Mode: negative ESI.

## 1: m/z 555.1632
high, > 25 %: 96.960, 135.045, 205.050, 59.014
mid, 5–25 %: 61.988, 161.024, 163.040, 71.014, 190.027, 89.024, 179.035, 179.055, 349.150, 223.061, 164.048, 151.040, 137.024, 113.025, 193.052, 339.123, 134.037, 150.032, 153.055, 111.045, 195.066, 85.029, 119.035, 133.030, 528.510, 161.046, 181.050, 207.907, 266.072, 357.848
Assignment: Small ions: 150.032 C6H4N3O2-, 113.025 C5H5O3-, 89.024 C3H5O3-, 85.029 C4H5O2-, 71.014 C3H3O2-, 59.014 C2H3O2-. CE 27.5.

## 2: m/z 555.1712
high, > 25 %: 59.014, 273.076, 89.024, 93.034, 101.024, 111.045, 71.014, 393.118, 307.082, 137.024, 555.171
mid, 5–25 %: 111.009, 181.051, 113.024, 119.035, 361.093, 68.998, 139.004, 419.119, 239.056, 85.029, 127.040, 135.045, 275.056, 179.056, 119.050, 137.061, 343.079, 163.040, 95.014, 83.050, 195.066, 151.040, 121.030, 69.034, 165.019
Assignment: Ion formula probably C25H31O14-. Confidence 0.67. CE 27.5.
Peaks: 555.171 = C25H31O14- precursor | 419.119 = C17H23O12- (C8H8O2 lost) | 361.093 = C18H17O8- (C7H14O6 lost) | 195.066 = C10H11O4- | 181.051 = C9H9O4- | 179.056 = C6H11O6- | 163.040 = C9H7O3- | 151.040 = C8H7O3- | 137.061 = C8H9O2- | 137.024 = C7H5O3- | 135.045 = C8H7O2- | 127.040 = C6H7O3- | 121.030 = C7H5O2- | 119.050 = C8H7O- | 119.035 = C4H7O4- | 113.024 = C5H5O3- | 111.045 = C6H7O2- | 111.009 = C5H3O3- | 101.024 = C4H5O3- | 95.014 = C5H3O2- | 93.034 = C6H5O- | 89.024 = C3H5O3- | 85.029 = C4H5O2- | 83.050 = C5H7O- | 71.014 = C3H3O2- | 69.034 = C4H5O- | 68.998 = C3HO2- | 59.014 = C2H3O2-

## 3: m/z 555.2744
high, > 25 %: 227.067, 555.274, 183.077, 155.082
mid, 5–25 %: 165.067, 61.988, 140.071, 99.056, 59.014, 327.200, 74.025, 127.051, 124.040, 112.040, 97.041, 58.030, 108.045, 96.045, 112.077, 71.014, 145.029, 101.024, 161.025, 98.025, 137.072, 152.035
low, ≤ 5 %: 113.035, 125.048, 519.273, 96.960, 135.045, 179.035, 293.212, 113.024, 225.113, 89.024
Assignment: Small ions: 127.051 C5H7N2O2-, 124.040 C6H6NO2-, 112.077 C6H10NO-, 112.040 C5H6NO2-, 108.045 C6H6NO-, 101.024 C4H5O3-, 99.056 C4H7N2O-, 98.025 C4H4NO2-, 97.041 C4H5N2O-, 96.045 C5H6NO-, 74.025 C2H4NO2-, 71.014 C3H3O2-, 59.014 C2H3O2-, 58.030 C2H4NO-. CE 27.5.

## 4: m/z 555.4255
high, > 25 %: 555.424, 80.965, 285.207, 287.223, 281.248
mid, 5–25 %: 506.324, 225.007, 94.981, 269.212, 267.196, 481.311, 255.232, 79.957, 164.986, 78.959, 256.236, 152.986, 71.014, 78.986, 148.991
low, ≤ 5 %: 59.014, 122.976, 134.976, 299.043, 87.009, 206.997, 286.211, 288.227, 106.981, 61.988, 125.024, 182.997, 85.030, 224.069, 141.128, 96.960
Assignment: Small ions: 87.009 C3H3O3-, 71.014 C3H3O2-, 59.014 C2H3O2-. CE 27.5.

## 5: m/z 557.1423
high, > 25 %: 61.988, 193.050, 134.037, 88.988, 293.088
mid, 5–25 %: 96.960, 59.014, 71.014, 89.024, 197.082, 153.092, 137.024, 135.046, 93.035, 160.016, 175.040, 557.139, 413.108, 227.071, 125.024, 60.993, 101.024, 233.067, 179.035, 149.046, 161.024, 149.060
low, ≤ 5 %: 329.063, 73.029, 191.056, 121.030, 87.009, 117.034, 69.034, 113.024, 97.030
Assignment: Small ions: 137.024 C7H5O3-, 101.024 C4H5O3-, 93.035 C6H5O-, 89.024 C3H5O3-, 71.014 C3H3O2-, 59.014 C2H3O2-. Possible markers: 89.024 (lactate). CE 27.5.

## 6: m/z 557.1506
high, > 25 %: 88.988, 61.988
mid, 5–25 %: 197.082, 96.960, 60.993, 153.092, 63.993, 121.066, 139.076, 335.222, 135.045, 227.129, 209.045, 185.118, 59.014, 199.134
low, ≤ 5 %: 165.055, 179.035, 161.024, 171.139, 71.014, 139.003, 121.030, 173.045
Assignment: Small ions: 121.066 C8H9O-, 59.014 C2H3O2-. CE 27.5.

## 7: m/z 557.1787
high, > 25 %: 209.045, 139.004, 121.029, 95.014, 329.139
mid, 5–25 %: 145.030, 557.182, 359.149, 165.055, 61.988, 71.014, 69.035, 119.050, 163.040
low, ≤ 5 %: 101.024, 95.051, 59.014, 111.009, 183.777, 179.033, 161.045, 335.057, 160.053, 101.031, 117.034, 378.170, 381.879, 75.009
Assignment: Small ions: 121.029 C7H5O2-, 95.014 C5H3O2-, 71.014 C3H3O2-, 69.035 C4H5O-. CE 27.5.

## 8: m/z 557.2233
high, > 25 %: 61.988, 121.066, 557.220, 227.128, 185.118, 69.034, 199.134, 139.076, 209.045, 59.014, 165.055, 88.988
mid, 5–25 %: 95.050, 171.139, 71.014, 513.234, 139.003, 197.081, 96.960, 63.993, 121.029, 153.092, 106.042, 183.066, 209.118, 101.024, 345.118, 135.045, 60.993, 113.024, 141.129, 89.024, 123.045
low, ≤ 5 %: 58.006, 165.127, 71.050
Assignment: Ranked ion formulas (unconfirmed): C31H33N4O4S- 0.17. Neutral losses: CO2 to 513.234. Small ions: 141.129 C9H17O-, 121.066 C8H9O-, 121.029 C7H5O2-, 113.024 C5H5O3-, 101.024 C4H5O3-, 95.050 C6H7O-, 71.014 C3H3O2-, 69.034 C4H5O-, 59.014 C2H3O2-. CE 27.5.

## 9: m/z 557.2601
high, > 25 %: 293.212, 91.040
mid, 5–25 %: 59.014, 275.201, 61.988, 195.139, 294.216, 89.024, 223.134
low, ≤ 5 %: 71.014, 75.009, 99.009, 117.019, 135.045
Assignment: Ion formula probably C27H41O12-. CE 27.5.

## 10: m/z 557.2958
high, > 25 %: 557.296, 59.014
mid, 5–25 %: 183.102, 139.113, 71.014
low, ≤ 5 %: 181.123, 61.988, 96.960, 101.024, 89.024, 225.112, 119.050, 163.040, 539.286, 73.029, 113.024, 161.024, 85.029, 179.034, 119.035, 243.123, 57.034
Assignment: Ion formula probably C28H45O11-. Confidence 0.66. CE 27.5.
Peaks: 557.296 = C28H45O11- precursor | 183.102 = C10H15O3- | 181.123 = C11H17O2- | 139.113 = C9H15O- | 119.050 = C8H7O- | 101.024 = C4H5O3- | 89.024 = C3H5O3- | 71.014 = C3H3O2- | 59.014 = C2H3O2-

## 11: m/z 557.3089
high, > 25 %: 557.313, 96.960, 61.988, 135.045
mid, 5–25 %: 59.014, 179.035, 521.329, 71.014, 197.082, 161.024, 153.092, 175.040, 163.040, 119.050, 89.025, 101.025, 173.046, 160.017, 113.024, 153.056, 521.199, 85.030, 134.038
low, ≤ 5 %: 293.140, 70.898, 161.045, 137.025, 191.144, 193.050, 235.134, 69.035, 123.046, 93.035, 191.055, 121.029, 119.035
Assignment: Small ions: 173.046 C7H9O5-, 153.056 C8H9O3-, 123.046 C7H7O2-, 119.050 C8H7O-, 119.035 C4H7O4-, 113.024 C5H5O3-, 101.025 C4H5O3-, 93.035 C6H5O-, 89.025 C3H5O3-, 85.030 C4H5O2-, 71.014 C3H3O2-, 69.035 C4H5O-, 59.014 C2H3O2-. Possible markers: 113.024 (hexuronic acid or hexose fragment), 89.025 (lactate). CE 27.5.

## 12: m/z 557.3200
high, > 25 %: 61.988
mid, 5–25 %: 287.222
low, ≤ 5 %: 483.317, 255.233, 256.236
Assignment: Ranked ion formulas (unconfirmed): C26H45N4O9- 0.14. CE 27.5.

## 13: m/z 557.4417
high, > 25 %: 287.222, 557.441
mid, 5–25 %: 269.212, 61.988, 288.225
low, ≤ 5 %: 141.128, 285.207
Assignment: Ion formula probably C32H61O7-. CE 27.5.

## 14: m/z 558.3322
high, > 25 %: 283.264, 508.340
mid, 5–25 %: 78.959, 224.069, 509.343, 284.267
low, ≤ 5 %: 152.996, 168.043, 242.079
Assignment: Composition C26H54ClNO7P-; not identified further. CE 27.5.

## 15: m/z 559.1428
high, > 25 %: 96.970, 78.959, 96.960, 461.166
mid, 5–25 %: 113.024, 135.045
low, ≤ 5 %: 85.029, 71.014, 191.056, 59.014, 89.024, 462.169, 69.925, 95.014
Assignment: Neutral losses: H3PO4 to 461.166. Small ions: 113.024 C5H5O3-. CE 27.5.

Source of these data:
Species named by the depositors: Osmanthus fragrans
Instrument: Q Exactive
Data set: Reference metabolome of Osmanthus fragrans, several tissues, redundant spectra removed
